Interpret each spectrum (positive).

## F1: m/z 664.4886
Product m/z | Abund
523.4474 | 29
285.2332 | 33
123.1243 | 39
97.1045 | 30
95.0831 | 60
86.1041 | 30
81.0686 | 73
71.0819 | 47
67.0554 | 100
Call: Tentative composition C35H71NO8P+. Likely class: Glycerophospholipids. Confidence 0.82. Retention time: 28.0 min.
Peak formulas, by exact mass: 523.4474 = C29H64O5P+ | 81.0686 = C6H9+ | 67.0554 = C5H7+

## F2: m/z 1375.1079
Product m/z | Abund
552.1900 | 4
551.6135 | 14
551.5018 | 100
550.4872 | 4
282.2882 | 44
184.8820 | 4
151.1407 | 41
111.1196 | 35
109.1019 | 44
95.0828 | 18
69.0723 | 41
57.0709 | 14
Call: Low-mass fragments fit 109.1019 C8H13+, 57.0709 C4H9+. Formula: undetermined. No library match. Retention time: 28.7 min.

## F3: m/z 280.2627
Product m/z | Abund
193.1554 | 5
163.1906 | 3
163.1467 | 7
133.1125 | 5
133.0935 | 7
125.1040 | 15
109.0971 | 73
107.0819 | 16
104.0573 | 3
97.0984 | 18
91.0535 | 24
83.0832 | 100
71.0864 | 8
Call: Tentative composition C18H34NO+. Much of the strong signal is not assigned to this ion. Retention time: 28.3 min.

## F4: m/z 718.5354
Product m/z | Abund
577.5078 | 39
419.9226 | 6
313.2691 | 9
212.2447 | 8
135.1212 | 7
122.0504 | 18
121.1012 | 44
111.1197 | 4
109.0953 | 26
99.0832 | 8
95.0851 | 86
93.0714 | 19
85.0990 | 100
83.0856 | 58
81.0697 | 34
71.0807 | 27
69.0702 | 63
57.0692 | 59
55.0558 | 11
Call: Composition C39H77NO8P+; not identified further. Confidence 0.99. Retention time: 28.1 min.
Peak formulas, by exact mass: 121.1012 = C9H13+ | 95.0851 = C7H11+ | 93.0714 = C7H9+ | 83.0856 = C6H11+ | 81.0697 = C6H9+ | 69.0702 = C5H9+ | 57.0692 = C4H9+ | 55.0558 = C4H7+

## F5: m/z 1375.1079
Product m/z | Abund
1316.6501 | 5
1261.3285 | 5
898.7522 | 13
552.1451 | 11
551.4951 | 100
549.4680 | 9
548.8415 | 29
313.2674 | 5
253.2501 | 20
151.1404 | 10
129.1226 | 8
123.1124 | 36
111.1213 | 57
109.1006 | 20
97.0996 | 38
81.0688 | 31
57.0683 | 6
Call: Low-mass fragments fit 97.0996 C7H13+, 57.0683 C4H9+. Formula: undetermined. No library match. Retention time: 28.2 min.

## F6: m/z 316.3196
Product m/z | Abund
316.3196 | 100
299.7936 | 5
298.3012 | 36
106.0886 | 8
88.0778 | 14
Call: Composition C19H42NO2+; not identified further. This scan alone may not settle the call. Retention time: 28.3 min.

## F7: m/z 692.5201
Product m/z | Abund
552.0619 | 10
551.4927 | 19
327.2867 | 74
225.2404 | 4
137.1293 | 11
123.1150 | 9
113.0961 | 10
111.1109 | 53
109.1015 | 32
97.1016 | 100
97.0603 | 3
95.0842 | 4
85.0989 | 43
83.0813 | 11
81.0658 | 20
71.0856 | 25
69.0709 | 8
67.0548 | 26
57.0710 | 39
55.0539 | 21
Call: Tentative composition C37H75NO8P+. Confidence 0.85. Retention time: 28.0 min.
Peak formulas, by exact mass: 327.2867 = C20H39O3+ | 123.1150 = C9H15+ | 113.0961 = C7H13O+ | 109.1015 = C8H13+ | 97.1016 = C7H13+ | 95.0842 = C7H11+ | 71.0856 = C5H11+ | 69.0709 = C5H9+ | 67.0548 = C5H7+ | 57.0710 = C4H9+ | 55.0539 = C4H7+

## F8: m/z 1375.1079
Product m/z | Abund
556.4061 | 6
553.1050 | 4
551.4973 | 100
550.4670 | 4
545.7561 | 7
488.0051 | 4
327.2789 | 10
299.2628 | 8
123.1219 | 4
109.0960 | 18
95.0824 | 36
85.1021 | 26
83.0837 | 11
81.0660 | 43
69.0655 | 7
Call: Low-mass fragments fit 85.1021 C6H13+, 83.0837 C6H11+. Formula: undetermined. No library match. Retention time: 28.4 min.

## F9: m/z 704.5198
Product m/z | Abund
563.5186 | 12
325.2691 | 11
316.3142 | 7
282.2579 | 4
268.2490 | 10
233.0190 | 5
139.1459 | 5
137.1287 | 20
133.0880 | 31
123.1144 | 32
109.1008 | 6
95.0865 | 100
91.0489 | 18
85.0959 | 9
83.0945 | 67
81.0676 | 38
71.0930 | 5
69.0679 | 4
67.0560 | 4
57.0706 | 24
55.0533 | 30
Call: Tentative composition C38H75NO8P+. Confidence 0.59. Retention time: 28.0 min.
Peak formulas, by exact mass: 563.5186 = C33H72O4P+ | 233.0190 = C8H10O6P+ | 109.1008 = C8H13+ | 95.0865 = C7H11+ | 67.0560 = C5H7+ | 57.0706 = C4H9+ | 55.0533 = C4H7+

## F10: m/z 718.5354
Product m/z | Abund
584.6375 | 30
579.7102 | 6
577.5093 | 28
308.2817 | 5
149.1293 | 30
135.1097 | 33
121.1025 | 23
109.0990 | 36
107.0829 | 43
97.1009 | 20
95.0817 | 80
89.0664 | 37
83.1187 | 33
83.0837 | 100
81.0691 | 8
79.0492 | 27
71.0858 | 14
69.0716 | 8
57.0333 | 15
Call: Composition C39H77NO8P+; not identified further. Much of the strong signal is not assigned to this ion. Retention time: 28.0 min.

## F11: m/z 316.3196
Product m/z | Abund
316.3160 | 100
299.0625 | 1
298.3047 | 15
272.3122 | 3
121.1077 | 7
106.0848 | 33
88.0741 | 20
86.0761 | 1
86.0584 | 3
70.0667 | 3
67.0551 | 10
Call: Low-mass fragments fit 106.0848 C4H12NO2+, 88.0741 C4H10NO+, 86.0584 C4H8NO+, 70.0667 C4H8N+, 67.0551 C5H7+. Formula: undetermined. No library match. Retention time: 28.1 min.

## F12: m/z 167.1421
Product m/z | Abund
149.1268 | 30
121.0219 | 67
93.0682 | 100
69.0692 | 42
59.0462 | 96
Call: Tentative composition C11H19O+. Much of the strong signal is not assigned to this ion. Retention time: 28.5 min.

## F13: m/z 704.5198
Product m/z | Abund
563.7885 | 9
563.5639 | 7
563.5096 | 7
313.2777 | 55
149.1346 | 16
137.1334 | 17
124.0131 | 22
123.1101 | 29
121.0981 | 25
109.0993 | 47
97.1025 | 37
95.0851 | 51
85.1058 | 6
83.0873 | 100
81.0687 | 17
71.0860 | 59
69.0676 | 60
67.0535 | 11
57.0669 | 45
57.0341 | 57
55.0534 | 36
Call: Composition C38H75NO8P+; not identified further. Likely class: Glycerophospholipids. Confidence 0.97. Retention time: 28.7 min.
Peak formulas, by exact mass: 563.5096 = C33H72O4P+ | 137.1334 = C10H17+ | 109.0993 = C8H13+ | 97.1025 = C7H13+ | 95.0851 = C7H11+ | 81.0687 = C6H9+ | 71.0860 = C5H11+ | 67.0535 = C5H7+ | 57.0341 = C3H5O+ | 55.0534 = C4H7+

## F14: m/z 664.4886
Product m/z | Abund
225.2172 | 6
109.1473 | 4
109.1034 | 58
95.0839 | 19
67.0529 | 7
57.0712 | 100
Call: Tentative composition C35H71NO8P+. Confidence 0.80. Retention time: 28.7 min.
Peak formulas, by exact mass: 95.0839 = C7H11+ | 67.0529 = C5H7+ | 57.0712 = C4H9+

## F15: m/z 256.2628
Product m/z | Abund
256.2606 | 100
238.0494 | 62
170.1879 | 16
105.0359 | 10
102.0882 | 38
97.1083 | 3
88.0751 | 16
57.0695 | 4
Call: Composition C16H34NO+; not identified further. This scan alone may not settle the call. Much of the strong signal is not assigned to this ion. Retention time: 28.8 min.

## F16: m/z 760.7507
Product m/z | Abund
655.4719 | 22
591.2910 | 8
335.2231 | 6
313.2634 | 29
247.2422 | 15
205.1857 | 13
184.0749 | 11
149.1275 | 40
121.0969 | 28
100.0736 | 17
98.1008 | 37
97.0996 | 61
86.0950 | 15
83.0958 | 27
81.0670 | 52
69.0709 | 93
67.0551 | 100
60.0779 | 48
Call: Low-mass fragments fit 97.0996 C7H13+, 86.0950 C5H12N+, 69.0709 C5H9+, 67.0551 C5H7+. Formula: undetermined. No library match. Retention time: 29.0 min.

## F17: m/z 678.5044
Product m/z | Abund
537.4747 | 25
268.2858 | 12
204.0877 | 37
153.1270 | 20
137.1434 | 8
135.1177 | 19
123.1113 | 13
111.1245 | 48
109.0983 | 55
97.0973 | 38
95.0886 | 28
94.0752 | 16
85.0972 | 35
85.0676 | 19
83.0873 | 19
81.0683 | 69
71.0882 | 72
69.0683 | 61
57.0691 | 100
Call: Tentative composition C36H73NO8P+. Much of the strong signal is not assigned to this ion. Retention time: 28.7 min.

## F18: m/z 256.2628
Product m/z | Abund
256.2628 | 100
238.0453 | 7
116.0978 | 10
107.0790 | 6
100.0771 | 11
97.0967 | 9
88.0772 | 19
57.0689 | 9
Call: Likely formula C16H33NO ([M+H]+, ion C16H34NO+). Confidence 0.88. Retention time: 29.0 min.
Chance of each structure for C16H33NO [M+H]+: Palmitamide, CCCCCCCCCCCCCCCC(N)=O: 0.34 | not listed: 0.66
Peak formulas, by exact mass: 256.2628 = precursor | 100.0771 = C5H10NO+ | 88.0772 = C4H10NO+ | 57.0689 = C4H9+

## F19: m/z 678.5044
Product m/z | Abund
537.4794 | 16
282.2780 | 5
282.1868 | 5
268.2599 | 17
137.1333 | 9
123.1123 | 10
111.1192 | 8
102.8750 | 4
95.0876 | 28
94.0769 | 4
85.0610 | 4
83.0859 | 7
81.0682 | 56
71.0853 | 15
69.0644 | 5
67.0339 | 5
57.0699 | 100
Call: Probably PE 31:0, C36H72NO8P, as [M+H]+. Confidence 0.88. Retention time: 28.9 min.
Peak formulas, by exact mass: 282.2780 = C18H36NO+ | 282.1868 = C19H24NO+ | 268.2599 = C17H34NO+ | 137.1333 = C10H17+ | 83.0859 = C6H11+ | 81.0682 = C6H9+ | 71.0853 = C5H11+ | 57.0699 = C4H9+

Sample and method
Source: Streptomyces sp.
MS platform: 6530A Q-TOF LC/MS
Preparation in this study: Bacterial extracts at 300 ng/uL, 2 uL injection, reverse phase C18 LC, positive electrospray ionization on an Agilent 6530A Q-TOF.
Dataset: Mexican Actinobacterial Isolates
